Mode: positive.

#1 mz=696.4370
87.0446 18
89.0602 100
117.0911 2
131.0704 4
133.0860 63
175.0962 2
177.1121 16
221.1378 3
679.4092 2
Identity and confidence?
Likely HO-PEG15-OH, OCCOCCOCCOCCOCCOCCOCCOCCOCCOCCOCCOCCOCCOCCOCCO (C30H62O16, [M+NH4]+). Class: Organooxygen compounds. Estimated probability 0.89. Observed at 293 s.
Peak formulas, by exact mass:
  87.0446 C4H7O2+
  89.0602 C4H9O2+ (piece *CCOCCO)
  131.0704 C6H11O3+
  133.0860 C6H13O3+ (piece *CCOCCOCCO)
  177.1121 C8H17O4+ (piece *CCOCCOCCOCCO)
Ranked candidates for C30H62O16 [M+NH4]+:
  HO-PEG15-OH, OCCOCCOCCOCCOCCOCCOCCOCCOCCOCCOCCOCCOCCOCCOCCO: 0.89
  something else: 0.11

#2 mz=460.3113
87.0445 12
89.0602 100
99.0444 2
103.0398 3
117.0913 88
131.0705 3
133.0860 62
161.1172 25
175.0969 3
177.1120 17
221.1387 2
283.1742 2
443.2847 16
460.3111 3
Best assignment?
Likely PEG-10EO, CCOCCOCCOCCOCCOCCOCCOCCOCCOCCO (C20H42O10, [M+NH4]+). Class: Organooxygen compounds. Estimated probability 0.73. Observed at 297 s.
Peak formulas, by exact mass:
  87.0445 C4H7O2+
  89.0602 C4H9O2+
  117.0913 C6H13O2+ (piece *CCOCCOCC)
  133.0860 C6H13O3+
  161.1172 C8H17O3+ (piece *CCOCCOCCOCC)
  177.1120 C8H17O4+
  443.2847 C20H43O10+ loss of NH3
  460.3111 C20H46NO10+ precursor
Ranked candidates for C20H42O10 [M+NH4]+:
  PEG-10EO, CCOCCOCCOCCOCCOCCOCCOCCOCCOCCO: 0.73
  something else: 0.27

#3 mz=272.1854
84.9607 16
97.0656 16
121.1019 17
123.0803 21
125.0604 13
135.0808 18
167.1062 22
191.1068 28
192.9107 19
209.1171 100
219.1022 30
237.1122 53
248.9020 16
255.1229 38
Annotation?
Ion C14H26NO4+, likely [M+NH4]+ of C14H22O4; structure open. Estimated probability 0.73. Observed at 298 s.
Peak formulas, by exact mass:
  97.0656 C6H9O+
  121.1019 C9H13+
  125.0604 C7H9O2+
  135.0808 C9H11O+
  167.1062 C10H15O2+
  191.1068 C12H15O2+ loss of C2H11NO2
  209.1171 C12H17O3+ loss of C2H9NO

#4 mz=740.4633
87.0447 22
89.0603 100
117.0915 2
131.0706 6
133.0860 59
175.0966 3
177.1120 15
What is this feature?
Likely HO-PEG16-OH, OCCOCCOCCOCCOCCOCCOCCOCCOCCOCCOCCOCCOCCOCCOCCOCCO (C32H66O17, [M+NH4]+). Class: Organooxygen compounds. Estimated probability 0.83. Observed at 301 s.
Peak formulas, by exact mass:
  87.0447 C4H7O2+
  89.0603 C4H9O2+ (piece *CCOCCO)
  131.0706 C6H11O3+
  133.0860 C6H13O3+ (piece *CCOCCOCCO)
  177.1120 C8H17O4+ (piece *CCOCCOCCOCCO)
Ranked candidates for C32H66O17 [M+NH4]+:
  HO-PEG16-OH, OCCOCCOCCOCCOCCOCCOCCOCCOCCOCCOCCOCCOCCOCCOCCOCCO: 0.83
  something else: 0.17

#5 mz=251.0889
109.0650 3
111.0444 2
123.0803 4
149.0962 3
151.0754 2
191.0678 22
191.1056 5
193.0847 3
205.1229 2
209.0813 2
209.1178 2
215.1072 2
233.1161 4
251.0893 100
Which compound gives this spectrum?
Ion C11H16NaO5+, likely [M+Na]+ of C11H16O5; structure open. Estimated probability 0.78. Observed at 302 s.
Peak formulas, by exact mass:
  109.0650 C7H9O+
  111.0444 C6H7O2+
  149.0962 C10H13O+
  151.0754 C9H11O2+
  191.0678 C9H12NaO3+ loss of C2H4O2
  193.0847 C9H14NaO3+ loss of C2H2O2
  209.0813 C11H13O4+ loss of H3NaO
  251.0893 C11H16NaO5+ precursor

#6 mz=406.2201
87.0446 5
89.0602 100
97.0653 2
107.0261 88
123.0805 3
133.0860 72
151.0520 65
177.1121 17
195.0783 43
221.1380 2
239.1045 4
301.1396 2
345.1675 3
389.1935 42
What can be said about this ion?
[M+NH4]+ of C16H33ClO8; best candidate, uncertain: OCCOCCOCCOCCOCCOCCOCCOCCCl. Class: Organooxygen compounds. Estimated probability 0.68. Observed at 303 s.
Peak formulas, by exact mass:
  87.0446 C4H7O2+
  89.0602 C4H9O2+
  107.0261 C4H8ClO+
  133.0860 C6H13O3+
  151.0520 C6H12ClO2+
  177.1121 C8H17O4+
  195.0783 C8H16ClO3+
  389.1935 C16H34ClO8+ loss of NH3
Ranked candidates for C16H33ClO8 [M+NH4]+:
  OCCOCCOCCOCCOCCOCCOCCOCCCl: 0.68
  something else: 0.32

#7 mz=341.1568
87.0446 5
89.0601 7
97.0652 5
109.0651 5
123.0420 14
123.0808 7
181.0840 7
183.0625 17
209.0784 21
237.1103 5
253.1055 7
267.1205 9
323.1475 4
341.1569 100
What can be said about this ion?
Tentative composition C15H26NaO7+. Estimated probability 0.76. Observed at 306 s.
Peak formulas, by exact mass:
  87.0446 C4H7O2+
  89.0601 C4H9O2+
  97.0652 C6H9O+
  109.0651 C7H9O+
  123.0420 C5H8NaO2+
  181.0840 C8H14NaO3+
  183.0625 C7H12NaO4+
  209.0784 C9H14NaO4+
  237.1103 C11H18NaO4+
  253.1055 C11H18NaO5+ loss of C4H8O2
  267.1205 C12H20NaO5+ loss of C3H6O2
  323.1475 C15H24NaO6+ loss of H2O
  341.1569 C15H26NaO7+ precursor

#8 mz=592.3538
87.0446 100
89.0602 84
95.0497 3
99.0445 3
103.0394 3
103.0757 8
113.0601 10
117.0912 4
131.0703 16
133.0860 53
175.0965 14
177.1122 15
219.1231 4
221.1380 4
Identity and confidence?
Ion C25H54NO14+, likely [M+NH4]+ of C25H50O14; structure open. Class: Carboxylic acids and derivatives. Estimated probability 0.82. Observed at 308 s.
Peak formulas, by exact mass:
  87.0446 C4H7O2+
  89.0602 C4H9O2+
  103.0757 C5H11O2+
  113.0601 C6H9O2+
  131.0703 C6H11O3+
  133.0860 C6H13O3+
  175.0965 C8H15O4+
  177.1122 C8H17O4+
Ranked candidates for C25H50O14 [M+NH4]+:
  O=C(O)CCOCCOCCOCCOCCOCCOCCOCCOCCOCCOCCOCCO: 0.13
  O=COCCOCCOCCOCCOCCOCCOCCOCCOCCOCCOCCOCCO (in silico): 0.12
  COC(=O)COCCOCCOCCOCCOCCOCCOCCOCCOCCOCCOCCO: 0.09
  something else: 0.66

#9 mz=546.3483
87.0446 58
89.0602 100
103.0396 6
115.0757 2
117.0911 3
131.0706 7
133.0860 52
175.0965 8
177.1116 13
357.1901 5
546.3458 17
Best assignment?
Ion C24H52NO12+, likely [M+NH4]+ of C24H48O12; structure open. Class: Organooxygen compounds. Estimated probability 0.88. Observed at 310 s.
Peak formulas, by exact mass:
  87.0446 C4H7O2+
  89.0602 C4H9O2+
  103.0396 C4H7O3+
  131.0706 C6H11O3+
  133.0860 C6H13O3+
  175.0965 C8H15O4+
  177.1116 C8H17O4+
  546.3458 C24H52NO12+ precursor
Ranked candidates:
  C=COCCOCCOCCOCCOCCOCCOCCOCCOCCOCCOCCO as [M+NH4]+: 0.32
  C1COCCOCCOCCOCCOCCOCCOCCOCCOCCOCCOCCO1 as [M+NH4]+: 0.07
  NCCOCCOCCOCCOCCOCCOCCOCCOCCOCCOCCOCCO as [M+H]+: 0.05
  C=CCOCC(O)COCCOCCOCCOCCOCCOCCOCCOCCOCCO as [M+NH4]+ (in silico): 0.03
  something else: 0.53

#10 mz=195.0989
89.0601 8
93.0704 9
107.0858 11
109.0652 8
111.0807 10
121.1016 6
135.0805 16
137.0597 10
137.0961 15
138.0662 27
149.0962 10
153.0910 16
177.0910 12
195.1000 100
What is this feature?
Tentative composition C9H16NaO3+. The call may need more than this one scan. Estimated probability 0.73. Observed at 312 s.
Peak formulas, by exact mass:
  89.0601 C4H9O2+
  93.0704 C7H9+
  107.0858 C8H11+ loss of CH5NaO3
  109.0652 C7H9O+ loss of C2H7NaO2
  111.0807 C7H11O+ loss of C2H5NaO2
  121.1016 C9H13+ loss of H3NaO3
  135.0805 C9H11O+ loss of H5NaO2
  137.0961 C9H13O+ loss of H3NaO2
  153.0910 C9H13O2+ loss of H3NaO
  195.1000 C9H16NaO3+ precursor

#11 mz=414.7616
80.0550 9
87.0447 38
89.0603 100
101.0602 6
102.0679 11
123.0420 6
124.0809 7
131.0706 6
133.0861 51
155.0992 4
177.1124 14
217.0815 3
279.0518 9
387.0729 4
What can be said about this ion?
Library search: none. Formula: undetermined. By mass alone: 133.0861 C6H13O3+, 131.0706 C6H11O3+, 101.0602 C5H9O2+, 89.0603 C4H9O2+, 87.0447 C4H7O2+. Possible markers: 133.0861 (polyethylene glycol unit), 89.0603 (polyethylene glycol unit). Observed at 313 s.

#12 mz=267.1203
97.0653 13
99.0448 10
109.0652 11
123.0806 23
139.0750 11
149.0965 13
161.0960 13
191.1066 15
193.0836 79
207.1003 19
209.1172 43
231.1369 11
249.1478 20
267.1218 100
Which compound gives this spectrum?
Tentative composition C12H20NaO5+. Estimated probability 0.65. Observed at 314 s.
Peak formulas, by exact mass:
  97.0653 C6H9O+
  99.0448 C5H7O2+
  109.0652 C7H9O+
  139.0750 C8H11O2+
  149.0965 C10H13O+
  161.0960 C11H13O+
  191.1066 C12H15O2+ loss of H5NaO3
  193.0836 C9H14NaO3+ loss of C3H6O2
  207.1003 C10H16NaO3+ loss of C2H4O2
  209.1172 C12H17O3+ loss of H3NaO2
  267.1218 C12H20NaO5+ precursor

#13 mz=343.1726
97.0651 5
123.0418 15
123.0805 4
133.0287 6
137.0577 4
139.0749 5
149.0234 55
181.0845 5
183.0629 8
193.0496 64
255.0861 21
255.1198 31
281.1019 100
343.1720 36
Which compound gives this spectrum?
Composition C15H28NaO7+; not identified further. Another ion of the same compound would help confirm this. Observed at 316 s.

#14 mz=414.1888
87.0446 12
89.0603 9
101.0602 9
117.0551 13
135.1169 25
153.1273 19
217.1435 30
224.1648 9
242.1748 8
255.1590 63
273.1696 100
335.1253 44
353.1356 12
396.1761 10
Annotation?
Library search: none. Tentative formulas, best first: C16H33NO9P+, score 0.74; C21H29NNaO6+, score 0.25. If right, neutral C16H32NO9P, [M+H]+. If C16H33NO9P+: fragments: 335.1253 C14H24O7P+, 273.1696 C14H25O5+, 255.1590 C14H23O4+, 242.1748 C13H24NO3+, 224.1648 C13H22NO2+, 217.1435 C11H21O4+, 153.1273 C10H17O+, 135.1169 C10H15+, 117.0551 C5H9O3+, 101.0602 C5H9O2+, 89.0603 C4H9O2+, 87.0446 C4H7O2+. Observed at 320 s.

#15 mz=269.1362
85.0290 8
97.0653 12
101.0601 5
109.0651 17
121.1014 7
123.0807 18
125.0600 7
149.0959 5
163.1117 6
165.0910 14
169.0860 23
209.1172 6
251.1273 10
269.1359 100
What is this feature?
Tentative composition C12H22NaO5+. Another ion of the same compound would help confirm this. Estimated probability 0.89. Observed at 321 s.
Peak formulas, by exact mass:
  85.0290 C4H5O2+
  97.0653 C6H9O+
  101.0601 C5H9O2+
  109.0651 C7H9O+
  121.1014 C9H13+
  125.0600 C7H9O2+
  149.0959 C10H13O+
  163.1117 C11H15O+
  165.0910 C10H13O2+
  169.0860 C9H13O3+
  209.1172 C12H17O3+ loss of H5NaO2
  269.1359 C12H22NaO5+ precursor

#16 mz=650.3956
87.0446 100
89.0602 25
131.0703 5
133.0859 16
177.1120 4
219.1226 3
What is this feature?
Likely CC(=O)OCCOCCOCCOCCOCCOCCOCCOCCOCCOCCOCCOCCOCCO (C28H56O15, [M+NH4]+). Class: Carboxylic acids and derivatives. Estimated probability 0.75. Observed at 322 s.
Peak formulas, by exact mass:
  87.0446 C4H7O2+
  89.0602 C4H9O2+
  131.0703 C6H11O3+
  133.0859 C6H13O3+
Ranked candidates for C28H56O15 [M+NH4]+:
  CC(=O)OCCOCCOCCOCCOCCOCCOCCOCCOCCOCCOCCOCCOCCO: 0.75
  something else: 0.25

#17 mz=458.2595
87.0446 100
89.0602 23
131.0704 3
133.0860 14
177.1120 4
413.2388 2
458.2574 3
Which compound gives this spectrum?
Ion C19H40NO11+, likely [M+NH4]+ of C19H36O11; structure open. Class: Carboxylic acids and derivatives. Estimated probability 0.82. Observed at 323 s.
Peak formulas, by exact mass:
  87.0446 C4H7O2+
  89.0602 C4H9O2+
  133.0860 C6H13O3+
  458.2574 C19H40NO11+ precursor

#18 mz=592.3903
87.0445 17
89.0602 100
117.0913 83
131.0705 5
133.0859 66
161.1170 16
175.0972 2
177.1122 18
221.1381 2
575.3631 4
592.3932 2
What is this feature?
[M+NH4]+ of C26H54O13; best candidate, uncertain: CCOCCOCCOCCOCCOCCOCCOCCOCCOCCOCCOCCOCCO. Class: Organooxygen compounds. Estimated probability 0.60. Observed at 324 s.
Peak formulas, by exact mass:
  87.0445 C4H7O2+
  89.0602 C4H9O2+
  117.0913 C6H13O2+
  131.0705 C6H11O3+
  133.0859 C6H13O3+
  161.1170 C8H17O3+
  177.1122 C8H17O4+
  575.3631 C26H55O13+ loss of NH3
  592.3932 C26H58NO13+ precursor
Ranked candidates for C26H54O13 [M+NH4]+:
  CCOCCOCCOCCOCCOCCOCCOCCOCCOCCOCCOCCOCCO: 0.60
  something else: 0.40

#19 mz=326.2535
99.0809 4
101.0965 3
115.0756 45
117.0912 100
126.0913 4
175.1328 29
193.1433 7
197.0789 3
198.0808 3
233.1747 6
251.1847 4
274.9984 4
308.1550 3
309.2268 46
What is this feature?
[M+NH4]+ of C15H32O6; a weak lead is PPG (5), CC(O)COC(C)COC(C)COC(C)COC(C)CO or something close to it. Class: Organooxygen compounds. Estimated probability 0.56. Observed at 324 s.
Peak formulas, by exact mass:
  115.0756 C6H11O2+
  117.0912 C6H13O2+
  175.1328 C9H19O3+
  193.1433 C9H21O4+
  233.1747 C12H25O4+ loss of C3H11NO2
Ranked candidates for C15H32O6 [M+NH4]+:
  PPG (5), CC(O)COC(C)COC(C)COC(C)COC(C)CO: 0.33
  OCCCOCCCOCCCOCCCOCCCO: 0.22
  CC(O)COCC(C)OCC(C)OCC(C)OCC(C)O (in silico): 0.06
  CC(O)COC(C)COCC(C)OCC(C)OCC(C)O: 0.04
  CC(O)COCC(C)OC(C)COCC(C)OC(C)CO: 0.03
  something else: 0.32

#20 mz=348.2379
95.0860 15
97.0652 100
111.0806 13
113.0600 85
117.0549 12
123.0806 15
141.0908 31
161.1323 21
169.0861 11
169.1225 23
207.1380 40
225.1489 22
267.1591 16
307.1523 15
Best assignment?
Ion C17H34NO6+, likely [M+NH4]+ of C17H30O6; structure open. Estimated probability 0.77. Observed at 324 s.
Peak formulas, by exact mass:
  95.0860 C7H11+
  97.0652 C6H9O+
  111.0806 C7H11O+
  113.0600 C6H9O2+
  117.0549 C5H9O3+
  141.0908 C8H13O2+
  161.1323 C12H17+
  169.0861 C9H13O3+
  169.1225 C10H17O2+
  267.1591 C15H23O4+ loss of C2H11NO2

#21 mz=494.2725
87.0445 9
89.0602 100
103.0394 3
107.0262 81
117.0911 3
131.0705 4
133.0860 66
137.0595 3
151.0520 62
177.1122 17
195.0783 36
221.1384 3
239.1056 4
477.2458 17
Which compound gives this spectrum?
[M+NH4]+ of C20H41ClO10; best candidate, uncertain: OCCOCCOCCOCCOCCOCCOCCOCCOCCOCCCl. Class: Organooxygen compounds. Estimated probability 0.67. Observed at 326 s.
Peak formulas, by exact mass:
  87.0445 C4H7O2+
  89.0602 C4H9O2+
  107.0262 C4H8ClO+
  133.0860 C6H13O3+
  151.0520 C6H12ClO2+
  177.1122 C8H17O4+
  195.0783 C8H16ClO3+
  239.1056 C10H20ClO4+
  477.2458 C20H42ClO10+ loss of NH3
Ranked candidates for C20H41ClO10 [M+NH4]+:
  OCCOCCOCCOCCOCCOCCOCCOCCOCCOCCCl: 0.67
  something else: 0.33

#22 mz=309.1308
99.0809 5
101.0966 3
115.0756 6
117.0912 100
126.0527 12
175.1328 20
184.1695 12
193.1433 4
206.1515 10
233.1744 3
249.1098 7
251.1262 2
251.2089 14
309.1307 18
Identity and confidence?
Ion C14H22NaO6+, likely [M+Na]+ of C14H22O6; structure open. Estimated probability 0.71. Observed at 326 s.
Peak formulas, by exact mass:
  99.0809 C6H11O+
  115.0756 C6H11O2+
  117.0912 C6H13O2+
  175.1328 C9H19O3+
  249.1098 C12H18NaO4+ loss of C2H4O2
  309.1307 C14H22NaO6+ precursor

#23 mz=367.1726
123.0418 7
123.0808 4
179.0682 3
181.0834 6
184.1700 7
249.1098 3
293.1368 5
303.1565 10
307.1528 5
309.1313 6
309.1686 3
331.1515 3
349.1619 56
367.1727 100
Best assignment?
Tentative composition C17H28NaO7+. Estimated probability 0.77. Observed at 326 s.
Peak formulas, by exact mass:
  123.0418 C5H8NaO2+
  179.0682 C8H12NaO3+
  181.0834 C8H14NaO3+
  249.1098 C12H18NaO4+
  293.1368 C14H22NaO5+ loss of C3H6O2
  303.1565 C16H24NaO4+ loss of CH2O2 + H2O
  307.1528 C15H24NaO5+ loss of C2H4O2
  309.1313 C14H22NaO6+ loss of C3H6O
  309.1686 C15H26NaO5+ loss of C2H2O2
  349.1619 C17H26NaO6+ loss of H2O
  367.1727 C17H28NaO7+ precursor

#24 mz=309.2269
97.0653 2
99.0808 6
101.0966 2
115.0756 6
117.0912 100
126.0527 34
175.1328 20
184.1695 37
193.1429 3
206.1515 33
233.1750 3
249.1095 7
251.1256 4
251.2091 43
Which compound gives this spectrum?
Ion C15H33O6+, likely [M+H]+ of C15H32O6; structure open. This scan alone may not settle the call. Estimated probability 0.91. Observed at 327 s.
Peak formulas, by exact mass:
  99.0808 C6H11O+
  115.0756 C6H11O2+
  117.0912 C6H13O2+
  175.1328 C9H19O3+
Ranked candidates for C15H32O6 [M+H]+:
  OCCCOCCCOCCCOCCCOCCCO: 0.09
  PPG (5), CC(O)COC(C)COC(C)COC(C)COC(C)CO: 0.04
  something else: 0.87

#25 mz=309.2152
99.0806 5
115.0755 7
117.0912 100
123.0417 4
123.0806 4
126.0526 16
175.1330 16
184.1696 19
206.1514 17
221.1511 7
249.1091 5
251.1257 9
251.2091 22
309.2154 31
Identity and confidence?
[M+Na]+ of C15H30N2O3; best candidate, uncertain: carboxymethyl-dimethyl-[3-(octanoylamino)propyl]azanium, CCCCCCCC(=O)NCCC[N+](C)(C)CC(=O)[O-]. Estimated probability 0.60. Observed at 329 s.
Peak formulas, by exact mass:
  99.0806 C6H11O+
  115.0755 C6H11O2+
  117.0912 C6H13O2+
  126.0526 C4H9NNaO2+
  175.1330 C9H19O3+
  184.1696 C11H22NO+
  206.1514 C11H21NNaO+
  221.1511 C12H22NaO2+ loss of C3H8N2O
  251.2091 C13H28N2NaO+ loss of C2H2O2
  309.2154 C15H30N2NaO3+ precursor
Ranked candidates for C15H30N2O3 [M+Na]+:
  carboxymethyl-dimethyl-[3-(octanoylamino)propyl]azanium, CCCCCCCC(=O)NCCC[N+](C)(C)CC(=O)[O-]: 0.60
  something else: 0.40

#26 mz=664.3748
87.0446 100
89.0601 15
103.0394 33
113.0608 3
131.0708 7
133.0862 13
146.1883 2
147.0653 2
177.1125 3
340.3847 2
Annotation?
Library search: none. Tentative formulas, best first: C28H58NO16+, score 0.60. If right, neutral C28H54O16, [M+NH4]+. If C28H58NO16+: assigned ions: 133.0862 C6H13O3+, 131.0708 C6H11O3+, 103.0394 C4H7O3+, 89.0601 C4H9O2+, 87.0446 C4H7O2+. Observed at 331 s.

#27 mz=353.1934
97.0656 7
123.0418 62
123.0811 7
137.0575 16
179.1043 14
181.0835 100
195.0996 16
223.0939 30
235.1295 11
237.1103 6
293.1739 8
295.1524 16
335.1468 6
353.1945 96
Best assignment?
Ion C17H30NaO6+, likely [M+Na]+ of C17H30O6; structure open. Estimated probability 0.86. Observed at 331 s.
Peak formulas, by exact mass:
  97.0656 C6H9O+
  123.0418 C5H8NaO2+
  137.0575 C6H10NaO2+
  179.1043 C9H16NaO2+
  181.0835 C8H14NaO3+
  195.0996 C9H16NaO3+
  223.0939 C10H16NaO4+
  237.1103 C11H18NaO4+
  293.1739 C15H26NaO4+ loss of C2H4O2
  295.1524 C14H24NaO5+ loss of C3H6O
  353.1945 C17H30NaO6+ precursor

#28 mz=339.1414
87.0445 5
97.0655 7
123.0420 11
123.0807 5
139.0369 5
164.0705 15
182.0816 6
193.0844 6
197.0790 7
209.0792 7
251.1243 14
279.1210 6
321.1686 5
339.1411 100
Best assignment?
Tentative composition C15H24NaO7+. Estimated probability 0.65. Observed at 331 s.
Peak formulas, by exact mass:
  87.0445 C4H7O2+
  97.0655 C6H9O+
  123.0420 C5H8NaO2+
  139.0369 C5H8NaO3+
  193.0844 C9H14NaO3+
  197.0790 C8H14NaO4+
  209.0792 C9H14NaO4+
  279.1210 C13H20NaO5+ loss of C2H4O2
  339.1411 C15H24NaO7+ precursor

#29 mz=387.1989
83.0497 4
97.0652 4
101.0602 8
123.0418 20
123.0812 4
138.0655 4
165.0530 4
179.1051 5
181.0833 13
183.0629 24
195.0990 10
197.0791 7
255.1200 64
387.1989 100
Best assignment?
Ion C17H32NaO8+, likely [M+Na]+ of C17H32O8; structure open. Estimated probability 0.78. Observed at 334 s.
Peak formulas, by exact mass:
  83.0497 C5H7O+
  97.0652 C6H9O+
  101.0602 C5H9O2+
  123.0418 C5H8NaO2+
  165.0530 C7H10NaO3+
  179.1051 C9H16NaO2+
  181.0833 C8H14NaO3+
  183.0629 C7H12NaO4+
  195.0990 C9H16NaO3+
  197.0791 C8H14NaO4+
  255.1200 C11H20NaO5+
  387.1989 C17H32NaO8+ precursor

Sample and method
Instrument: Q Exactive
Run type: blank
Data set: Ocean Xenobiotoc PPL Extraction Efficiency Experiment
Keywords: DOM, Xenobiotics, PPL Solid Phase Extraction, Extraction Efficiency, Non-Targeted Screening
